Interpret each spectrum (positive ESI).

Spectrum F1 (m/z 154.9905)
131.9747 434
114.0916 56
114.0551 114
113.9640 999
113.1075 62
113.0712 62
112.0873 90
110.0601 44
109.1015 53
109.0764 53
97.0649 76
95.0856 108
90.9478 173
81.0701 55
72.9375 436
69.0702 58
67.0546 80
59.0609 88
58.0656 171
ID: Reads as iron adduct ion (FeC4H7N2O+). Estimated probability 0.96. RT = 5.2 min

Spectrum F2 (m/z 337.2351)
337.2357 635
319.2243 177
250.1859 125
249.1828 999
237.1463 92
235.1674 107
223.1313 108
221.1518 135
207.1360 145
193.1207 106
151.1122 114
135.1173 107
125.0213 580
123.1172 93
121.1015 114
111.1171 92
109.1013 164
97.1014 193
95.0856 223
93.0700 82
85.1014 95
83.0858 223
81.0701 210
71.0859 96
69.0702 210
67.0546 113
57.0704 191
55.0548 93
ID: Ion C18H34NaO4+, likely [M+Na]+ of C18H34O4; structure open. Estimated probability 0.73. RT = 5.2 min.
Fragment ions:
337.2357: C18H34NaO4+ (precursor)
319.2243: C18H32NaO3+ loss of H2O
249.1828: C14H26NaO2+ loss of C4H8O2
237.1463: C12H22NaO3+
235.1674: C13H24NaO2+
223.1313: C11H20NaO3+
221.1518: C12H22NaO2+
207.1360: C11H20NaO2+
193.1207: C10H18NaO2+
151.1122: C10H15O+
135.1173: C10H15+
125.0213: C4H6NaO3+
123.1172: C9H15+
121.1015: C9H13+
111.1171: C8H15+
109.1013: C8H13+
97.1014: C7H13+
95.0856: C7H11+
93.0700: C7H9+
85.1014: C6H13+
83.0858: C6H11+
81.0701: C6H9+
71.0859: C5H11+
69.0702: C5H9+
67.0546: C5H7+
57.0704: C4H9+
55.0548: C4H7+

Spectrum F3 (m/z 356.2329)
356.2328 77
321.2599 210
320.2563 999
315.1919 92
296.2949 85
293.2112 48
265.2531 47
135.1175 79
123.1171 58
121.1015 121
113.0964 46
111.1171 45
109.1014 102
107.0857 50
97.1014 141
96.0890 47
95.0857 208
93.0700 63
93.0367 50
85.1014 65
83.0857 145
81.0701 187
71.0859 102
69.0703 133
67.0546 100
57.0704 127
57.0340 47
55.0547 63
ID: Precursor loses HCl to 320.2563. By mass alone: 135.1175 C10H15+, 123.1171 C9H15+, 121.1015 C9H13+, 109.1014 C8H13+, 97.1014 C7H13+, 95.0857 C7H11+, 93.0700 C7H9+, 85.1014 C6H13+, 83.0857 C6H11+, 81.0701 C6H9+, 71.0859 C5H11+, 69.0703 C5H9+, 67.0546 C5H7+, 57.0704 C4H9+, 55.0547 C4H7+. RT = 5.3 min

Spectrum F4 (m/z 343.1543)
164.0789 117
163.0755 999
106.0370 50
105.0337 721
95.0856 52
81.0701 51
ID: Tentatively Di(propylene glycol) dibenzoate, CC(COCC(C)OC(=O)c1ccccc1)OC(=O)c1ccccc1 (C20H22O5, [M+H]+). Likely class: Benzene and substituted derivatives. Estimated probability 0.59. RT = 5.3 min.
Fragment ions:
163.0755: C10H11O2+
105.0337: C7H5O+
95.0856: C7H11+
81.0701: C6H9+
Possible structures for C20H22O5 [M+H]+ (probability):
Di(propylene glycol) dibenzoate, CC(COCC(C)OC(=O)c1ccccc1)OC(=O)c1ccccc1: 59%
2-(2-benzoyloxypropoxy)propyl benzoate, CC(COC(=O)c1ccccc1)OCC(C)OC(=O)c1ccccc1: 11%
3-(3-benzoyloxypropoxy)propyl benzoate, O=C(OCCCOCCCOC(=O)c1ccccc1)c1ccccc1: 10%
2-(1-benzoyloxypropan-2-yloxy)propyl benzoate, CC(COC(=O)c1ccccc1)OC(C)COC(=O)c1ccccc1: 9%
other: 11%

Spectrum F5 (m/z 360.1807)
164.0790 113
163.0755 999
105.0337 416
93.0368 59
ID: Tentatively Di(propylene glycol) dibenzoate, CC(COCC(C)OC(=O)c1ccccc1)OC(=O)c1ccccc1 (C20H22O5, [M+NH4]+). Likely class: Benzene and substituted derivatives. Estimated probability 0.62. RT = 5.3 min.
Fragment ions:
163.0755: C10H11O2+
105.0337: C7H5O+
Possible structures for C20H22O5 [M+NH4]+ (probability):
Di(propylene glycol) dibenzoate, CC(COCC(C)OC(=O)c1ccccc1)OC(=O)c1ccccc1: 62%
2-(2-benzoyloxypropoxy)propyl benzoate, CC(COC(=O)c1ccccc1)OCC(C)OC(=O)c1ccccc1: 14%
2-(1-benzoyloxypropan-2-yloxy)propyl benzoate, CC(COC(=O)c1ccccc1)OC(C)COC(=O)c1ccccc1: 6%
3-(3-benzoyloxypropoxy)propyl benzoate, O=C(OCCCOCCCOC(=O)c1ccccc1)c1ccccc1: 4%
other: 14%

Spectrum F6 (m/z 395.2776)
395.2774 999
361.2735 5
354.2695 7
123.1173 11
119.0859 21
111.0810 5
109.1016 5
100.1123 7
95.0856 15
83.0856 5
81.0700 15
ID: Ion formula probably C21H40NaO5+. Another ion of the same compound would help confirm this. Estimated probability 0.73. RT = 5.3 min.
Fragment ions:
395.2774: C21H40NaO5+ (precursor)
123.1173: C9H15+
119.0859: C9H11+
111.0810: C7H11O+
109.1016: C8H13+
95.0856: C7H11+
83.0856: C6H11+
81.0700: C6H9+

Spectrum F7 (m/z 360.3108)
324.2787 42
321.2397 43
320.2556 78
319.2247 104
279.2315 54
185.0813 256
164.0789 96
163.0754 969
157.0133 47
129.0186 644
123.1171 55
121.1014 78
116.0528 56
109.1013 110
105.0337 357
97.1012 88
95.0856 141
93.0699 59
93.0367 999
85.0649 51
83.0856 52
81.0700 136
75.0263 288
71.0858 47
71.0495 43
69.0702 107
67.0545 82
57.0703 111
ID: Ion C20H42NO4+, likely [M+NH4]+ of C20H38O4; structure open. RT = 5.3 min

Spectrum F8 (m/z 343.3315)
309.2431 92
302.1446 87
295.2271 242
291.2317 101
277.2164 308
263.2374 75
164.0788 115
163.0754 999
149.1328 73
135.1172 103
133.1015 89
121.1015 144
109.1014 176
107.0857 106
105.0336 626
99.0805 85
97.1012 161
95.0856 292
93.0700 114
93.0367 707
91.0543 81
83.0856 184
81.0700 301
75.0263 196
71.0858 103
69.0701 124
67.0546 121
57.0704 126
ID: Ion formula probably C20H43N2O2+. Another ion of the same compound would help confirm this. RT = 5.3 min

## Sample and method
Source: Mus musculus
Instrument: Q Exactive
Time: 10 weeks
Material: blood plasma
Dataset: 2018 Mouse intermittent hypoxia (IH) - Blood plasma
